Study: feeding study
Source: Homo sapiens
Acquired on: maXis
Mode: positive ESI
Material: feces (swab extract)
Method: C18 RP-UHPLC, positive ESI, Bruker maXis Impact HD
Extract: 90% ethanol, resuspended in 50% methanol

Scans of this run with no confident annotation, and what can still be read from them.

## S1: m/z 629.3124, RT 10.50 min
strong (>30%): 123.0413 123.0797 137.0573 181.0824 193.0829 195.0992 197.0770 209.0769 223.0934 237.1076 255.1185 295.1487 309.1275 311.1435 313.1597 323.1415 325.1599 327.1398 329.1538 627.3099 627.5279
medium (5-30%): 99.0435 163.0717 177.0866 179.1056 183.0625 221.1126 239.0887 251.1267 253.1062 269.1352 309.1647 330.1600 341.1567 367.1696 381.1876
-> Tentative formulas, best first: C29H50NaO13+, score 0.08.

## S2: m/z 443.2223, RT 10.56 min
strong (>30%): 97.0644 [C6H9O+] 109.0995 123.0409 123.0792 124.0852 183.0621 [C7H12NaO4+] 197.0770 [C8H14NaO4+] 237.1063 237.1427 255.1191 [C11H20NaO5+ (C9H16O4 lost)]
medium (5-30%): 95.0839 107.0833 109.0637 111.0802 [C7H11O+] 115.0748 [C6H11O2+] 123.1159 137.0573 [C6H10NaO2+] 137.0954 [C9H13O+] 139.0730 [C6H12NaO2+] 169.0833 [C7H14NaO3+] 177.0894 179.0652 179.1047 181.0817 [C8H14NaO3+] 193.0828 [C9H14NaO3+] 195.0986 [C9H16NaO3+] 209.0784 211.0928 [C9H16NaO4+] 235.1280 [C12H20NaO3+] 239.0877 251.1235 [C12H20NaO4+ (C8H16O5 lost)] 283.1149 [C12H20NaO6+ (C8H16O3 lost)] 295.1501 [C14H24NaO5+ (C6H12O4 lost)] 441.2039 441.2401 443.2231 [C20H36NaO9+ precursor]
-> Ion formula probably C20H36NaO9+. A better scan would help confirm this.

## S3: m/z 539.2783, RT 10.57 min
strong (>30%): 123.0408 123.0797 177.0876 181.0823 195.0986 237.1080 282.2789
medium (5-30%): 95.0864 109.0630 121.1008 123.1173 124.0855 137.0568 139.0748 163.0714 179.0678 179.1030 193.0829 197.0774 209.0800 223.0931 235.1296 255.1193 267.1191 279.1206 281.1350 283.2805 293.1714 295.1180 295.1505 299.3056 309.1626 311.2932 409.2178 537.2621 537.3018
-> Low-mass fragments fit 123.1173 C9H15+, 95.0864 C7H11+. Tentative formulas, best first: C27H43N2O7S+, score 0.16.

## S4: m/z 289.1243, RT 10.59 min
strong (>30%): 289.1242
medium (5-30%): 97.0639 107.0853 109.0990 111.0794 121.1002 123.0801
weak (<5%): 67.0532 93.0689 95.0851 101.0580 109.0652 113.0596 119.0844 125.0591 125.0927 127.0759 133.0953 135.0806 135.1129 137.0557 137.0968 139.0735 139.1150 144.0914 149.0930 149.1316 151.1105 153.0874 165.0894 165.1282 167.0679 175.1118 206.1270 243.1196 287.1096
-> Precursor loses CH2O2 to 243.1196. Low-mass fragments fit 133.0953 C5H13N2O2+.

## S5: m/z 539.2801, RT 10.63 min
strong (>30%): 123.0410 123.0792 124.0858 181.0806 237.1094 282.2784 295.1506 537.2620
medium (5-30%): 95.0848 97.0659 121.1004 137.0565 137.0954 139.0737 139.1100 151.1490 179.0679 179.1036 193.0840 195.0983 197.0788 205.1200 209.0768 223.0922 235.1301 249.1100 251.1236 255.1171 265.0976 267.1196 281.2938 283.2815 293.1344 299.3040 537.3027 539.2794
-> Low-mass fragments fit 151.1490 C11H19+, 97.0659 C6H9O+.

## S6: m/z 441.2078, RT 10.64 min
strong (>30%): 97.0640 [C6H9O+] 107.0856 [C8H11+] 121.0626 [C6H10NaO+] 123.0412 123.0805 123.1160 [C9H15+] 124.0857 137.0574 [C6H10NaO2+] 137.0975 [C9H13O+] 139.0732 [C6H12NaO2+] 177.0883 [C9H14NaO2+] 179.0666 [C8H12NaO3+] 179.1030 [C9H16NaO2+] 181.0836 [C8H14NaO3+] 193.0818 [C9H14NaO3+] 195.0989 [C9H16NaO3+] 197.0748 209.0779 [C9H14NaO4+] 235.1288 [C12H20NaO3+] 237.1095 255.1179 [C11H20NaO5+ (C9H14O4 lost)] 439.2289
medium (5-30%): 109.1005 [C8H13+] 113.0594 [C6H9O2+] 121.0995 125.0187 163.0738 165.0517 [C7H10NaO3+] 183.0619 [C7H12NaO4+] 223.0944 237.1442 [C12H22NaO3+] 251.0874 [C11H16NaO5+ (C9H18O4 lost)] 253.1067 253.1388 [C12H22NaO4+ (C8H12O5 lost)] 267.1180 [C12H20NaO5+ (C8H14O4 lost)] 295.1485 [C14H24NaO5+ (C6H10O4 lost)]
-> Ion formula probably C20H34NaO9+. A better scan would help confirm this.

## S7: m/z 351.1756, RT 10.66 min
strong (>30%): 349.1796 351.1768 [C17H28NaO6+ precursor]
medium (5-30%): 81.0705 [C6H9+] 93.0696 [C7H9+] 95.0868 [C7H11+] 101.0597 [C5H9O2+] 109.0647 [C7H9O+] 109.1013 [C8H13+] 121.0617 [C6H10NaO+] 121.1004 [C9H13+] 123.0796 123.1171 [C9H15+] 124.0850 125.0591 [C7H9O2+] 125.0964 [C8H13O+] 137.0963 [C9H13O+] 139.0717 [C6H12NaO2+] 149.0571 [C7H10NaO2+] 159.1161 [C12H15+ (C5H13NaO6 lost)] 163.0711 [C8H12NaO2+ (C9H16O4 lost)] 165.0906 [C10H13O2+ (C7H15NaO4 lost)] 179.0683 179.1032 [C9H16NaO2+ (C8H12O4 lost)] 181.0828 [C8H14NaO3+ (C9H14O3 lost)] 193.0824 [C9H14NaO3+ (C8H14O3 lost)] 205.1195 [C11H18NaO2+ (C6H10O4 lost)] 207.0992 209.0760 [C9H14NaO4+ (C8H14O2 lost)] 219.0987 [C11H16NaO3+ (C6H12O3 lost)] 221.1166 235.0943 [C11H16NaO4+ (C6H12O2 lost)] 237.1055 277.1392 [C14H22NaO4+ (C3H6O2 lost)] 291.1569 [C15H24NaO4+ (C2H4O2 lost)] 293.1318 349.2671
-> Ion formula probably C17H28NaO6+. A better scan would help confirm this.

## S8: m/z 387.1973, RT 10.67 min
strong (>30%): 97.0648 [C6H9O+] 109.0640 [C7H9O+] 123.0406 123.0799 183.0616 [C7H12NaO4+] 255.1180 [C11H20NaO5+ (C6H12O3 lost)] 387.1984 [C17H32NaO8+ precursor]
medium (5-30%): 79.0551 [C6H7+] 95.0473 95.0855 [C7H11+] 99.0431 109.1016 [C8H13+] 110.0691 111.0787 113.0620 121.0627 [C6H10NaO+] 121.1005 [C9H13+] 123.1157 124.0839 137.0569 [C6H10NaO2+] 137.0960 [C9H13O+] 138.0624 139.0745 [C8H11O2+] 139.1116 [C9H15O+] 149.1314 159.1161 [C12H15+] 163.1115 [C11H15O+] 169.0860 [C9H13O3+] 177.0892 179.0696 [C10H11O3+] 179.1039 [C9H16NaO2+] 181.0832 [C8H14NaO3+] 183.0991 [C8H16NaO3+] 197.0779 [C8H14NaO4+ (C9H18O4 lost)] 256.1230 385.3452
-> Ion formula probably C17H32NaO8+. Another ion of the same compound would help confirm this.

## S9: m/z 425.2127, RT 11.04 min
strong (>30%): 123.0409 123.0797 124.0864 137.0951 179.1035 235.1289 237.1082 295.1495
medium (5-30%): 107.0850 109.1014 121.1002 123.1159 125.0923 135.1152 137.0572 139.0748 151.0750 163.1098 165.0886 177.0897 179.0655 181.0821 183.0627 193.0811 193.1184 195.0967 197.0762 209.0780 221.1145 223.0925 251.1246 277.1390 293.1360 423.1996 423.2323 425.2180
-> Low-mass fragments fit 109.1014 C8H13+.

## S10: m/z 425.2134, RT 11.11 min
strong (>30%): 123.0793 124.0870 181.0832 [C8H14NaO3+] 237.1069 [C11H18NaO4+ (C9H16O4 lost)]
medium (5-30%): 95.0850 [C7H11+] 97.0631 109.1006 [C8H13+] 111.0813 [C7H11O+] 121.0626 [C6H10NaO+] 121.1024 [C9H13+] 123.0427 123.1160 [C9H15+] 125.0935 [C6H14NaO+] 137.0579 137.0971 [C9H13O+] 139.0730 [C6H12NaO2+] 139.1101 149.0952 [C10H13O+] 179.0666 [C8H12NaO3+] 179.1053 183.0599 193.0816 [C9H14NaO3+] 195.0991 [C9H16NaO3+] 197.0789 207.0981 [C10H16NaO3+] 209.0775 [C9H14NaO4+] 235.1292 [C12H20NaO3+ (C8H14O5 lost)] 251.1222 255.1149 277.1389 [C14H22NaO4+ (C6H12O4 lost)] 295.1491 [C14H24NaO5+ (C6H10O3 lost)] 365.1887 367.1712 423.1933 423.2312 425.2141 [C20H34NaO8+ precursor]
-> Ion formula probably C20H34NaO8+. The call may need more than this one scan.

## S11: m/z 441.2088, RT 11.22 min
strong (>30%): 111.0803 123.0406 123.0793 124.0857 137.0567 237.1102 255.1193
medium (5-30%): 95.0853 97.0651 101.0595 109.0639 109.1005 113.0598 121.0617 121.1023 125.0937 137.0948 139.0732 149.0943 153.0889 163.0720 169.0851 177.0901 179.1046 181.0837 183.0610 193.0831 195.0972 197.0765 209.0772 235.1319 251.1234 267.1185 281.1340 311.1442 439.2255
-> Low-mass fragments fit 121.1023 C9H13+. Tentative formulas, best first: C20H34NaO9+, score 0.12.

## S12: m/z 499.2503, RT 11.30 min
strong (>30%): 123.0414 123.0798 124.0860 137.0585 179.1044 [C9H16NaO2+] 181.0833 [C8H14NaO3+] 237.1100 255.1186 295.1505
medium (5-30%): 97.0637 107.0844 109.0991 113.0586 121.0625 [C6H10NaO+] 125.0584 137.0933 [C7H14NaO+] 139.0729 [C6H12NaO2+] 153.0530 153.0926 164.0785 169.0835 [C7H14NaO3+] 177.0867 [C9H14NaO2+] 179.0671 [C8H12NaO3+] 181.1208 193.0824 [C9H14NaO3+] 195.0969 [C9H16NaO3+] 197.0773 [C8H14NaO4+] 209.0777 [C9H14NaO4+] 235.1330 [C14H19O3+] 251.1229 [C12H20NaO4+] 253.1072 [C13H17O5+] 293.1346 [C14H22NaO5+] 309.1660 325.1569 369.1903 499.2504 [C23H40NaO10+ precursor]
-> Ion formula probably C23H40NaO10+.

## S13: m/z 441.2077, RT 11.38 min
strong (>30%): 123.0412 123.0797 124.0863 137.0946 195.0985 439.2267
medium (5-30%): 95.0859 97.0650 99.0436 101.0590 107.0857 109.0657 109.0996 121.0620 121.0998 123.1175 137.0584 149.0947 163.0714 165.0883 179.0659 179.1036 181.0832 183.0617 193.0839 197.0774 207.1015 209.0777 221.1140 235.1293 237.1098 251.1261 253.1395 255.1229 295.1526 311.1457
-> Precursor loses C6H10O4 to 295.1526. Low-mass fragments fit 123.1175 C9H15+, 107.0857 C8H11+, 95.0859 C7H11+. Tentative formulas, best first: C20H34NaO9+, score 0.08.

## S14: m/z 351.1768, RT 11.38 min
strong (>30%): 123.0790 349.1848
medium (5-30%): 95.0843 101.0593 [C5H9O2+] 107.0840 109.1004 [C8H13+] 111.0788 119.0849 [C9H11+] 121.1004 [C9H13+] 123.0417 124.0860 137.0576 [C6H10NaO2+] 137.0953 [C9H13O+] 139.1118 [C9H15O+] 151.1146 163.1118 [C11H15O+ (C6H13NaO5 lost)] 169.0875 171.1175 [C13H15+ (C4H13NaO6 lost)] 179.0692 179.1052 181.0836 [C8H14NaO3+ (C9H14O3 lost)] 195.0993 209.0837 219.0993 [C11H16NaO3+ (C6H12O3 lost)] 221.1092 223.0970 [C12H15O4+ (C5H13NaO2 lost)] 235.0901 237.1082 [C11H18NaO4+ (C6H10O2 lost)] 265.1359 279.1244 291.1163 291.1534 [C15H24NaO4+ (C2H4O2 lost)] 293.1326 [C14H22NaO5+ (C3H6O lost)] 293.1729 295.1457 351.1767 [C17H28NaO6+ precursor]
-> Ion formula probably C17H28NaO6+. A better scan would help confirm this.

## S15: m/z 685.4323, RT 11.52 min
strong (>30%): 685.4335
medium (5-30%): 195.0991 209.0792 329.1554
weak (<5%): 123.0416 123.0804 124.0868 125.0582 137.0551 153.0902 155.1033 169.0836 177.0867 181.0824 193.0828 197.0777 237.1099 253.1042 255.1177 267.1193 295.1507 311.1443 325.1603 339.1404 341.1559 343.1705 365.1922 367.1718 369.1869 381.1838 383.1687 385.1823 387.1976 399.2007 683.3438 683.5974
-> Unknown.

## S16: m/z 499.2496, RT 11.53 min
strong (>30%): 123.0408 123.0797 124.0858 237.1094 255.1194 [C11H20NaO5+]
medium (5-30%): 95.0853 [C7H11+] 97.0636 109.0650 [C7H9O+] 111.0801 [C7H11O+] 113.0590 [C6H9O2+] 115.0752 [C6H11O2+] 121.0641 [C8H9O+] 121.1025 [C9H13+] 125.0592 [C7H9O2+] 135.1175 [C10H15+] 137.0595 [C8H9O2+] 137.0953 [C9H13O+] 151.0757 [C9H11O2+] 152.1441 165.0892 169.0853 [C9H13O3+] 177.0875 [C9H14NaO2+] 179.0655 179.1057 181.0842 193.0833 [C9H14NaO3+] 195.0986 [C9H16NaO3+] 197.0797 209.0774 [C9H14NaO4+] 223.0943 251.1241 [C12H20NaO4+] 253.1052 267.1224 295.1508 309.1671 499.2513 [C23H40NaO10+ precursor]
-> Ion formula probably C23H40NaO10+.
